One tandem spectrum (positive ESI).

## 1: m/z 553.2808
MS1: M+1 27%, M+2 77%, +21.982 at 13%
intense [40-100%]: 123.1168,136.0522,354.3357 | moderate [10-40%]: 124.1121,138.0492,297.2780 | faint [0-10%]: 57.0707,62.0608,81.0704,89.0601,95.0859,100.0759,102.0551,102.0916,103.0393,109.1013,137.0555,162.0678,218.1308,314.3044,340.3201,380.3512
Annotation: Small ions: 124.1121 C8H14N+, 102.0916 C5H12NO+, 102.0551 C4H8NO2+, 81.0704 C6H9+. No confident formula. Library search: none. It comes off at 12.4 min. Collision energy 30.

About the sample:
Organism: Cricetulus griseus
Instrument: Thermo Q Exactive Orbitrap
Study design: Lipidomics of Golgi membrane from Chinese hamster ovary cells to detect short acyl chain phosphatidylcholines. The finding suggests how short phosphatidic acid and diacylglycerol could be generated for COPI vesicle fission. Only one run is present, so there is no comparison.
Material: Golgi membrane from CHO cells
Extract: acidified chloroform/methanol (1:2)
Sample: chromatography: Reversed phase; ACQUITY BEH C8 column (2.1 × 100 mm, 1.7 µm); Golgi membrane sample
Title: Analysis of short chain phosphatidylcholine (PC) on the Golgi membrane
Repository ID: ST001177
